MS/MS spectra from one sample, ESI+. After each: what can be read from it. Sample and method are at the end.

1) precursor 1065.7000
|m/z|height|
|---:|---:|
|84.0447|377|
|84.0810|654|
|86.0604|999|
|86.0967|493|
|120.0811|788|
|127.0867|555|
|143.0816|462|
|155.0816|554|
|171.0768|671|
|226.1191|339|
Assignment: Fragments with one fitting formula: 171.0768 C7H11N2O3+, 155.0816 C7H11N2O2+, 143.0816 C6H11N2O2+, 127.0867 C6H11N2O+, 120.0811 C8H10N+, 86.0967 C5H12N+, 86.0604 C4H8NO+, 84.0810 C5H10N+, 84.0447 C4H6NO+. Commonly read as 120.0811 (phenylalanine immonium), 86.0967 (leucine or isoleucine immonium), 84.0810 (lysine or pipecolate immonium), though other structures fit. No formula scored well. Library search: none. Retention 6.1 min.

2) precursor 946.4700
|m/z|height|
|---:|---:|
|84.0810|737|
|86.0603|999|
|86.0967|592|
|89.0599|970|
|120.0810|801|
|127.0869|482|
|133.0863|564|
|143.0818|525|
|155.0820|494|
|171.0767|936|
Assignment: Fragments with one fitting formula: 171.0767 C7H11N2O3+, 155.0820 C7H11N2O2+, 143.0818 C6H11N2O2+, 133.0863 C6H13O3+, 127.0869 C6H11N2O+, 120.0810 C8H10N+, 89.0599 C4H9O2+, 86.0967 C5H12N+, 86.0603 C4H8NO+, 84.0810 C5H10N+. Commonly read as 133.0863 (polyethylene glycol unit), 120.0810 (phenylalanine immonium), 89.0599 (polyethylene glycol unit), though other structures fit. No formula scored well. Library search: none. Retention 6.2 min.

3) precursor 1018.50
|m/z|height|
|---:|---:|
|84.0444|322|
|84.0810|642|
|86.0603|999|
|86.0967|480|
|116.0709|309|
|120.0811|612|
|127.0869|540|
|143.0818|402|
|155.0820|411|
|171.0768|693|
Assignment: Fragments with one fitting formula: 171.0768 C7H11N2O3+, 155.0820 C7H11N2O2+, 143.0818 C6H11N2O2+, 127.0869 C6H11N2O+, 120.0811 C8H10N+, 116.0709 C5H10NO2+, 86.0967 C5H12N+, 86.0603 C4H8NO+, 84.0810 C5H10N+, 84.0444 C4H6NO+. Commonly read as 120.0811 (phenylalanine immonium), 86.0967 (leucine or isoleucine immonium), 84.0810 (lysine or pipecolate immonium), though other structures fit. No formula scored well. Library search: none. Retention 6.3 min.

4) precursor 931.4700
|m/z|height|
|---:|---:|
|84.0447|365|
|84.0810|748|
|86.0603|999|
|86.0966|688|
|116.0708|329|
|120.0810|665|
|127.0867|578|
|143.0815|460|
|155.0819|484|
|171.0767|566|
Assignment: Fragments with one fitting formula: 171.0767 C7H11N2O3+, 155.0819 C7H11N2O2+, 143.0815 C6H11N2O2+, 127.0867 C6H11N2O+, 120.0810 C8H10N+, 116.0708 C5H10NO2+, 86.0966 C5H12N+, 86.0603 C4H8NO+, 84.0810 C5H10N+, 84.0447 C4H6NO+. Commonly read as 120.0810 (phenylalanine immonium), 86.0966 (leucine or isoleucine immonium), 84.0810 (lysine or pipecolate immonium), though other structures fit. No formula scored well. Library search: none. Retention 6.2 min.

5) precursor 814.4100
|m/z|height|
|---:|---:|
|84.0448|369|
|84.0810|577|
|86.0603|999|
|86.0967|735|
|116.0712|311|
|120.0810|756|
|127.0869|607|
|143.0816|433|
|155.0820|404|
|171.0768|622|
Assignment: Fragments with one fitting formula: 171.0768 C7H11N2O3+, 155.0820 C7H11N2O2+, 143.0816 C6H11N2O2+, 127.0869 C6H11N2O+, 120.0810 C8H10N+, 116.0712 C5H10NO2+, 86.0967 C5H12N+, 86.0603 C4H8NO+, 84.0810 C5H10N+, 84.0448 C4H6NO+. Commonly read as 120.0810 (phenylalanine immonium), 86.0967 (leucine or isoleucine immonium), 84.0810 (lysine or pipecolate immonium), though other structures fit. No formula scored well. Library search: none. Retention 6.0 min.

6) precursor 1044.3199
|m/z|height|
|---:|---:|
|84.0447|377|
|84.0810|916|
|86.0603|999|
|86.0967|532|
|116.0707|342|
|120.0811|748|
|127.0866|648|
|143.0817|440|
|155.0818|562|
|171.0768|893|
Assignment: Fragments with one fitting formula: 171.0768 C7H11N2O3+, 155.0818 C7H11N2O2+, 143.0817 C6H11N2O2+, 127.0866 C6H11N2O+, 120.0811 C8H10N+, 116.0707 C5H10NO2+, 86.0967 C5H12N+, 86.0603 C4H8NO+, 84.0810 C5H10N+, 84.0447 C4H6NO+. Commonly read as 120.0811 (phenylalanine immonium), 86.0967 (leucine or isoleucine immonium), 84.0810 (lysine or pipecolate immonium), though other structures fit. No formula scored well. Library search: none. Retention 6.3 min.

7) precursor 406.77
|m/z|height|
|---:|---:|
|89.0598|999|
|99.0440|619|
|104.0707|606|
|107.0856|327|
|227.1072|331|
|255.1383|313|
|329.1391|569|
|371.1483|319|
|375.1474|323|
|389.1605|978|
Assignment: Fragments with one fitting formula: 107.0856 C8H11+, 104.0707 C4H10NO2+, 99.0440 C5H7O2+, 89.0598 C4H9O2+. Commonly read as 89.0598 (polyethylene glycol unit), though other structures fit. No formula scored well. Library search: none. Retention 6.0 min.

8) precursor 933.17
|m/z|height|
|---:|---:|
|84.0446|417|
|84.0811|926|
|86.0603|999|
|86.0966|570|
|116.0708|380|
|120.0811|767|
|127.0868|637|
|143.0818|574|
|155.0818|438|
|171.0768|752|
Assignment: Fragments with one fitting formula: 171.0768 C7H11N2O3+, 155.0818 C7H11N2O2+, 143.0818 C6H11N2O2+, 127.0868 C6H11N2O+, 120.0811 C8H10N+, 116.0708 C5H10NO2+, 86.0966 C5H12N+, 86.0603 C4H8NO+, 84.0811 C5H10N+, 84.0446 C4H6NO+. Commonly read as 120.0811 (phenylalanine immonium), 86.0966 (leucine or isoleucine immonium), 84.0811 (lysine or pipecolate immonium), though other structures fit. No formula scored well. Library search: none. Retention 6.3 min.

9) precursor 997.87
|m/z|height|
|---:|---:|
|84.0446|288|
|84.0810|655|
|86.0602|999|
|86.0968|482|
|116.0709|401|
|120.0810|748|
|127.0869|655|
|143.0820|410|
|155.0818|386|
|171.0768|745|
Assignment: Fragments with one fitting formula: 171.0768 C7H11N2O3+, 155.0818 C7H11N2O2+, 143.0820 C6H11N2O2+, 127.0869 C6H11N2O+, 120.0810 C8H10N+, 116.0709 C5H10NO2+, 86.0968 C5H12N+, 86.0602 C4H8NO+, 84.0810 C5H10N+, 84.0446 C4H6NO+. Commonly read as 120.0810 (phenylalanine immonium), 86.0968 (leucine or isoleucine immonium), 84.0810 (lysine or pipecolate immonium), though other structures fit. No formula scored well. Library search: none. Retention 6.1 min.

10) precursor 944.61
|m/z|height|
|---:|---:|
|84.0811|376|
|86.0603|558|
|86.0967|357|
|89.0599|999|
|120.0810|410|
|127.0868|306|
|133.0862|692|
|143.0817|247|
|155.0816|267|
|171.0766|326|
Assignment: Fragments with one fitting formula: 171.0766 C7H11N2O3+, 155.0816 C7H11N2O2+, 143.0817 C6H11N2O2+, 133.0862 C6H13O3+, 127.0868 C6H11N2O+, 120.0810 C8H10N+, 89.0599 C4H9O2+, 86.0967 C5H12N+, 86.0603 C4H8NO+, 84.0811 C5H10N+. Commonly read as 133.0862 (polyethylene glycol unit), 120.0810 (phenylalanine immonium), 89.0599 (polyethylene glycol unit), though other structures fit. No formula scored well. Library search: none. Retention 6.2 min.

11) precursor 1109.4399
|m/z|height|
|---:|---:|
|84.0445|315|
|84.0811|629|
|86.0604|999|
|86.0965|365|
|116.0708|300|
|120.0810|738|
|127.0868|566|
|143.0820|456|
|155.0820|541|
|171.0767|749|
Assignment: Fragments with one fitting formula: 171.0767 C7H11N2O3+, 155.0820 C7H11N2O2+, 143.0820 C6H11N2O2+, 127.0868 C6H11N2O+, 120.0810 C8H10N+, 116.0708 C5H10NO2+, 86.0965 C5H12N+, 86.0604 C4H8NO+, 84.0811 C5H10N+, 84.0445 C4H6NO+. Commonly read as 120.0810 (phenylalanine immonium), 86.0965 (leucine or isoleucine immonium), 84.0811 (lysine or pipecolate immonium), though other structures fit. No formula scored well. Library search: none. Retention 6.1 min.

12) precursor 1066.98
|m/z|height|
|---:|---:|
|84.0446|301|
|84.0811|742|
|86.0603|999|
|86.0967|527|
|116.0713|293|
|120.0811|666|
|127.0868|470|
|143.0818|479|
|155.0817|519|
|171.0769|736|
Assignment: Fragments with one fitting formula: 171.0769 C7H11N2O3+, 155.0817 C7H11N2O2+, 143.0818 C6H11N2O2+, 127.0868 C6H11N2O+, 120.0811 C8H10N+, 116.0713 C5H10NO2+, 86.0967 C5H12N+, 86.0603 C4H8NO+, 84.0811 C5H10N+, 84.0446 C4H6NO+. Commonly read as 120.0811 (phenylalanine immonium), 86.0967 (leucine or isoleucine immonium), 84.0811 (lysine or pipecolate immonium), though other structures fit. No formula scored well. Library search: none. Retention 6.2 min.

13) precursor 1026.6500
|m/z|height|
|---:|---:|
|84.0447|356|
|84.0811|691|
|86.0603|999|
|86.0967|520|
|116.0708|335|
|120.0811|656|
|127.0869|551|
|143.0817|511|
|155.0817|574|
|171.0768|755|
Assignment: Fragments with one fitting formula: 171.0768 C7H11N2O3+, 155.0817 C7H11N2O2+, 143.0817 C6H11N2O2+, 127.0869 C6H11N2O+, 120.0811 C8H10N+, 116.0708 C5H10NO2+, 86.0967 C5H12N+, 86.0603 C4H8NO+, 84.0811 C5H10N+, 84.0447 C4H6NO+. Commonly read as 120.0811 (phenylalanine immonium), 86.0967 (leucine or isoleucine immonium), 84.0811 (lysine or pipecolate immonium), though other structures fit. No formula scored well. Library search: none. Retention 6.1 min.

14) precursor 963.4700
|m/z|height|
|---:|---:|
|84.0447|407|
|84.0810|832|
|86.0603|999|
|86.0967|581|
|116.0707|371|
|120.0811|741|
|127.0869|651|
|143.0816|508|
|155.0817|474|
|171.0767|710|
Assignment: Fragments with one fitting formula: 171.0767 C7H11N2O3+, 155.0817 C7H11N2O2+, 143.0816 C6H11N2O2+, 127.0869 C6H11N2O+, 120.0811 C8H10N+, 116.0707 C5H10NO2+, 86.0967 C5H12N+, 86.0603 C4H8NO+, 84.0810 C5H10N+, 84.0447 C4H6NO+. Commonly read as 120.0811 (phenylalanine immonium), 86.0967 (leucine or isoleucine immonium), 84.0810 (lysine or pipecolate immonium), though other structures fit. No formula scored well. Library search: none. Retention 6.2 min.

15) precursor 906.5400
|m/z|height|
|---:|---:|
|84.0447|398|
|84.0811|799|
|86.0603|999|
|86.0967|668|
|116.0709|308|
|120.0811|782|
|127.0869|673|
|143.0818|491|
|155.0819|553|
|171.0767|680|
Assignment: Fragments with one fitting formula: 171.0767 C7H11N2O3+, 155.0819 C7H11N2O2+, 143.0818 C6H11N2O2+, 127.0869 C6H11N2O+, 120.0811 C8H10N+, 116.0709 C5H10NO2+, 86.0967 C5H12N+, 86.0603 C4H8NO+, 84.0811 C5H10N+, 84.0447 C4H6NO+. Commonly read as 120.0811 (phenylalanine immonium), 86.0967 (leucine or isoleucine immonium), 84.0811 (lysine or pipecolate immonium), though other structures fit. No formula scored well. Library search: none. Retention 6.1 min.

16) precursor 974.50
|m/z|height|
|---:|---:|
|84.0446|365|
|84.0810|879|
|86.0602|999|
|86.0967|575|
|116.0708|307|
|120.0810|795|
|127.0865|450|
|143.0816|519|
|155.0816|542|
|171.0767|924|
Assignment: Fragments with one fitting formula: 171.0767 C7H11N2O3+, 155.0816 C7H11N2O2+, 143.0816 C6H11N2O2+, 120.0810 C8H10N+, 116.0708 C5H10NO2+, 86.0967 C5H12N+, 86.0602 C4H8NO+, 84.0810 C5H10N+, 84.0446 C4H6NO+. Commonly read as 120.0810 (phenylalanine immonium), 86.0967 (leucine or isoleucine immonium), 84.0810 (lysine or pipecolate immonium), though other structures fit. No formula scored well. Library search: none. Retention 6.1 min.

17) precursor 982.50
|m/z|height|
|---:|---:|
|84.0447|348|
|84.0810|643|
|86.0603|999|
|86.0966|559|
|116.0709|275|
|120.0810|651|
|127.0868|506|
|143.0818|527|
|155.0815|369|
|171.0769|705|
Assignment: Fragments with one fitting formula: 171.0769 C7H11N2O3+, 155.0815 C7H11N2O2+, 143.0818 C6H11N2O2+, 127.0868 C6H11N2O+, 120.0810 C8H10N+, 116.0709 C5H10NO2+, 86.0966 C5H12N+, 86.0603 C4H8NO+, 84.0810 C5H10N+, 84.0447 C4H6NO+. Commonly read as 120.0810 (phenylalanine immonium), 86.0966 (leucine or isoleucine immonium), 84.0810 (lysine or pipecolate immonium), though other structures fit. No formula scored well. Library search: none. Retention 6.2 min.

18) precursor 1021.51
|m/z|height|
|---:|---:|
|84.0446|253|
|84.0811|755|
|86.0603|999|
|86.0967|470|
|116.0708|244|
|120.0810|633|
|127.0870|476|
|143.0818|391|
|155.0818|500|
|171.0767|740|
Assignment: Fragments with one fitting formula: 171.0767 C7H11N2O3+, 155.0818 C7H11N2O2+, 143.0818 C6H11N2O2+, 127.0870 C6H11N2O+, 120.0810 C8H10N+, 116.0708 C5H10NO2+, 86.0967 C5H12N+, 86.0603 C4H8NO+, 84.0811 C5H10N+, 84.0446 C4H6NO+. Commonly read as 120.0810 (phenylalanine immonium), 86.0967 (leucine or isoleucine immonium), 84.0811 (lysine or pipecolate immonium), though other structures fit. No formula scored well. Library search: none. Retention 6.3 min.

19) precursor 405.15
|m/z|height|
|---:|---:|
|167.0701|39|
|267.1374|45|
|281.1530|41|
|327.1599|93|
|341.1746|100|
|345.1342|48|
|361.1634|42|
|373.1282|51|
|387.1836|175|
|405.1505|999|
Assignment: No formula scored well. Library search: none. Retention 6.0 min.

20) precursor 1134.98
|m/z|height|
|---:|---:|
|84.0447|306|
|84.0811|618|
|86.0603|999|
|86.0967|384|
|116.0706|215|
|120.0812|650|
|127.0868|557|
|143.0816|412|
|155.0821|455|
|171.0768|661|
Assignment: Fragments with one fitting formula: 171.0768 C7H11N2O3+, 155.0821 C7H11N2O2+, 143.0816 C6H11N2O2+, 127.0868 C6H11N2O+, 120.0812 C8H10N+, 116.0706 C5H10NO2+, 86.0967 C5H12N+, 86.0603 C4H8NO+, 84.0811 C5H10N+, 84.0447 C4H6NO+. Commonly read as 120.0812 (phenylalanine immonium), 86.0967 (leucine or isoleucine immonium), 84.0811 (lysine or pipecolate immonium), though other structures fit. No formula scored well. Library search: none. Retention 6.3 min.

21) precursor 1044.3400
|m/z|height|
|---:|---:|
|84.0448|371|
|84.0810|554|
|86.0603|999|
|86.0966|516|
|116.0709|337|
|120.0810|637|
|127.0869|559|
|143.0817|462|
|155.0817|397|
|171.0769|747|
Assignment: Fragments with one fitting formula: 171.0769 C7H11N2O3+, 155.0817 C7H11N2O2+, 143.0817 C6H11N2O2+, 127.0869 C6H11N2O+, 120.0810 C8H10N+, 116.0709 C5H10NO2+, 86.0966 C5H12N+, 86.0603 C4H8NO+, 84.0810 C5H10N+, 84.0448 C4H6NO+. Commonly read as 120.0810 (phenylalanine immonium), 86.0966 (leucine or isoleucine immonium), 84.0810 (lysine or pipecolate immonium), though other structures fit. No formula scored well. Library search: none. Retention 6.1 min.

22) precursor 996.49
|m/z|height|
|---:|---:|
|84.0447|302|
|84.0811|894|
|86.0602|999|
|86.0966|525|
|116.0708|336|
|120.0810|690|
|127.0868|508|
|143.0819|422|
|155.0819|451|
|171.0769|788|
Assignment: Fragments with one fitting formula: 171.0769 C7H11N2O3+, 155.0819 C7H11N2O2+, 143.0819 C6H11N2O2+, 127.0868 C6H11N2O+, 120.0810 C8H10N+, 116.0708 C5H10NO2+, 86.0966 C5H12N+, 86.0602 C4H8NO+, 84.0811 C5H10N+, 84.0447 C4H6NO+. Commonly read as 120.0810 (phenylalanine immonium), 86.0966 (leucine or isoleucine immonium), 84.0811 (lysine or pipecolate immonium), though other structures fit. No formula scored well. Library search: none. Retention 6.2 min.

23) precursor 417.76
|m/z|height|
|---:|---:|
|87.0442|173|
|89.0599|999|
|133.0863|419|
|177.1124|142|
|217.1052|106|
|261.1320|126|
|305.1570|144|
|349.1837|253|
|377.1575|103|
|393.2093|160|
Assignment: Fragments with one fitting formula: 133.0863 C6H13O3+, 89.0599 C4H9O2+, 87.0442 C4H7O2+. Commonly read as 133.0863 (polyethylene glycol unit), 89.0599 (polyethylene glycol unit), though other structures fit. No formula scored well. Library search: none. Retention 6.0 min.

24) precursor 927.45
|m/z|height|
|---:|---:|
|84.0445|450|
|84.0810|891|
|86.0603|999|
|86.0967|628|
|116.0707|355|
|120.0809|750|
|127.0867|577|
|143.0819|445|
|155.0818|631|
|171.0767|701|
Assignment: Fragments with one fitting formula: 171.0767 C7H11N2O3+, 155.0818 C7H11N2O2+, 143.0819 C6H11N2O2+, 127.0867 C6H11N2O+, 120.0809 C8H10N+, 116.0707 C5H10NO2+, 86.0967 C5H12N+, 86.0603 C4H8NO+, 84.0810 C5H10N+, 84.0445 C4H6NO+. Commonly read as 120.0809 (phenylalanine immonium), 86.0967 (leucine or isoleucine immonium), 84.0810 (lysine or pipecolate immonium), though other structures fit. No formula scored well. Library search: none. Retention 6.3 min.

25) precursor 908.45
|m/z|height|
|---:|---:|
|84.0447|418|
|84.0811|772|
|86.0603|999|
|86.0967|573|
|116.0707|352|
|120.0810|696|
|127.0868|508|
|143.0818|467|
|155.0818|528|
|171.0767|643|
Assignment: Fragments with one fitting formula: 171.0767 C7H11N2O3+, 155.0818 C7H11N2O2+, 143.0818 C6H11N2O2+, 127.0868 C6H11N2O+, 120.0810 C8H10N+, 116.0707 C5H10NO2+, 86.0967 C5H12N+, 86.0603 C4H8NO+, 84.0811 C5H10N+, 84.0447 C4H6NO+. Commonly read as 120.0810 (phenylalanine immonium), 86.0967 (leucine or isoleucine immonium), 84.0811 (lysine or pipecolate immonium), though other structures fit. No formula scored well. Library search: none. Retention 6.3 min.

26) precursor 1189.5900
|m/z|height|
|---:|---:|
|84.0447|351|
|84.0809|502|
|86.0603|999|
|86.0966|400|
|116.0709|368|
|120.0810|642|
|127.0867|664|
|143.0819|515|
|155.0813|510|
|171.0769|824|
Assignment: Fragments with one fitting formula: 171.0769 C7H11N2O3+, 143.0819 C6H11N2O2+, 127.0867 C6H11N2O+, 120.0810 C8H10N+, 116.0709 C5H10NO2+, 86.0966 C5H12N+, 86.0603 C4H8NO+, 84.0809 C5H10N+, 84.0447 C4H6NO+. Commonly read as 120.0810 (phenylalanine immonium), 86.0966 (leucine or isoleucine immonium), 84.0809 (lysine or pipecolate immonium), though other structures fit. No formula scored well. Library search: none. Retention 6.0 min.

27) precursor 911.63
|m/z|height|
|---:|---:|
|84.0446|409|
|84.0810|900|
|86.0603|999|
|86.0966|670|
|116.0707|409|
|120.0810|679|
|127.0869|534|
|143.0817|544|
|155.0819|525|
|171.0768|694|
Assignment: Fragments with one fitting formula: 171.0768 C7H11N2O3+, 155.0819 C7H11N2O2+, 143.0817 C6H11N2O2+, 127.0869 C6H11N2O+, 120.0810 C8H10N+, 116.0707 C5H10NO2+, 86.0966 C5H12N+, 86.0603 C4H8NO+, 84.0810 C5H10N+, 84.0446 C4H6NO+. Commonly read as 120.0810 (phenylalanine immonium), 86.0966 (leucine or isoleucine immonium), 84.0810 (lysine or pipecolate immonium), though other structures fit. No formula scored well. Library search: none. Retention 6.3 min.

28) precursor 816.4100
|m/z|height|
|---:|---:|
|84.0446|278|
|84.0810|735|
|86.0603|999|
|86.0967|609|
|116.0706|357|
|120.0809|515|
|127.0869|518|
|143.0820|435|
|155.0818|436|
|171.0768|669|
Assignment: Fragments with one fitting formula: 171.0768 C7H11N2O3+, 155.0818 C7H11N2O2+, 143.0820 C6H11N2O2+, 127.0869 C6H11N2O+, 120.0809 C8H10N+, 116.0706 C5H10NO2+, 86.0967 C5H12N+, 86.0603 C4H8NO+, 84.0810 C5H10N+, 84.0446 C4H6NO+. Commonly read as 120.0809 (phenylalanine immonium), 86.0967 (leucine or isoleucine immonium), 84.0810 (lysine or pipecolate immonium), though other structures fit. No formula scored well. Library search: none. Retention 6.2 min.

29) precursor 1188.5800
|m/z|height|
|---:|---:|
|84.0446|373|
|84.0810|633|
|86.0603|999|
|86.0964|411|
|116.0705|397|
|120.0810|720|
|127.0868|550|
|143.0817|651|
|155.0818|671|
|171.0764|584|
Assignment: Fragments with one fitting formula: 171.0764 C7H11N2O3+, 155.0818 C7H11N2O2+, 143.0817 C6H11N2O2+, 127.0868 C6H11N2O+, 120.0810 C8H10N+, 116.0705 C5H10NO2+, 86.0964 C5H12N+, 86.0603 C4H8NO+, 84.0810 C5H10N+, 84.0446 C4H6NO+. Commonly read as 120.0810 (phenylalanine immonium), 86.0964 (leucine or isoleucine immonium), 84.0810 (lysine or pipecolate immonium), though other structures fit. No formula scored well. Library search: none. Retention 6.1 min.

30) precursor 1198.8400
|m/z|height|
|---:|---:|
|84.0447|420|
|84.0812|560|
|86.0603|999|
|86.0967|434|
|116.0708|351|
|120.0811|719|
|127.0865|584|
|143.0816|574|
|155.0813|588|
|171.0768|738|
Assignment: Fragments with one fitting formula: 171.0768 C7H11N2O3+, 143.0816 C6H11N2O2+, 120.0811 C8H10N+, 116.0708 C5H10NO2+, 86.0967 C5H12N+, 86.0603 C4H8NO+, 84.0812 C5H10N+, 84.0447 C4H6NO+. Commonly read as 120.0811 (phenylalanine immonium), 86.0967 (leucine or isoleucine immonium), 84.0812 (lysine or pipecolate immonium), though other structures fit. No formula scored well. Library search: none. Retention 6.1 min.

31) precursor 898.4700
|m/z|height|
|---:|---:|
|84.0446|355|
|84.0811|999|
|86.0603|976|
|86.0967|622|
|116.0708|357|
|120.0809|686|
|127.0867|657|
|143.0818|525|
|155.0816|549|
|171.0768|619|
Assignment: Fragments with one fitting formula: 171.0768 C7H11N2O3+, 155.0816 C7H11N2O2+, 143.0818 C6H11N2O2+, 127.0867 C6H11N2O+, 120.0809 C8H10N+, 116.0708 C5H10NO2+, 86.0967 C5H12N+, 86.0603 C4H8NO+, 84.0811 C5H10N+, 84.0446 C4H6NO+. Commonly read as 120.0809 (phenylalanine immonium), 86.0967 (leucine or isoleucine immonium), 84.0811 (lysine or pipecolate immonium), though other structures fit. No formula scored well. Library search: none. Retention 6.2 min.

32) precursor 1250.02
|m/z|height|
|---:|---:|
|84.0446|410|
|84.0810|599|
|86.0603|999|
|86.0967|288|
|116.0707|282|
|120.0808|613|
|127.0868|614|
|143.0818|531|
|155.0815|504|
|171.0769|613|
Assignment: Fragments with one fitting formula: 171.0769 C7H11N2O3+, 143.0818 C6H11N2O2+, 127.0868 C6H11N2O+, 120.0808 C8H10N+, 116.0707 C5H10NO2+, 86.0967 C5H12N+, 86.0603 C4H8NO+, 84.0810 C5H10N+, 84.0446 C4H6NO+. Commonly read as 120.0808 (phenylalanine immonium), 86.0967 (leucine or isoleucine immonium), 84.0810 (lysine or pipecolate immonium), though other structures fit. No formula scored well. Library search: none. Retention 6.1 min.

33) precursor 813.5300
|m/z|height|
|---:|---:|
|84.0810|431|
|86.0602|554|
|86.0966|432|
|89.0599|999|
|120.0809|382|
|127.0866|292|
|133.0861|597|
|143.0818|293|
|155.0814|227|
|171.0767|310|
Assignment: Fragments with one fitting formula: 171.0767 C7H11N2O3+, 143.0818 C6H11N2O2+, 133.0861 C6H13O3+, 127.0866 C6H11N2O+, 120.0809 C8H10N+, 89.0599 C4H9O2+, 86.0966 C5H12N+, 86.0602 C4H8NO+, 84.0810 C5H10N+. Commonly read as 133.0861 (polyethylene glycol unit), 120.0809 (phenylalanine immonium), 89.0599 (polyethylene glycol unit), though other structures fit. No formula scored well. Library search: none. Retention 5.9 min.

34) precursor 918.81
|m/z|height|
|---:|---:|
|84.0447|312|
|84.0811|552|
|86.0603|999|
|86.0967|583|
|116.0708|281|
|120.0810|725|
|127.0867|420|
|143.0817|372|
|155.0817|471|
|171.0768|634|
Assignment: Fragments with one fitting formula: 171.0768 C7H11N2O3+, 155.0817 C7H11N2O2+, 143.0817 C6H11N2O2+, 127.0867 C6H11N2O+, 120.0810 C8H10N+, 116.0708 C5H10NO2+, 86.0967 C5H12N+, 86.0603 C4H8NO+, 84.0811 C5H10N+, 84.0447 C4H6NO+. Commonly read as 120.0810 (phenylalanine immonium), 86.0967 (leucine or isoleucine immonium), 84.0811 (lysine or pipecolate immonium), though other structures fit. No formula scored well. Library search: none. Retention 6.1 min.

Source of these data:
Source given for the study: environmental samples
Acquired on: Q Exactive
Preparation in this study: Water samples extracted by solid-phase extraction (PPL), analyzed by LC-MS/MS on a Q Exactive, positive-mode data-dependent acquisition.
Setting: coral reef, Moorea
Material: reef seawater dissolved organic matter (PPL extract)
Extract: solid-phase extraction (PPL)
Study: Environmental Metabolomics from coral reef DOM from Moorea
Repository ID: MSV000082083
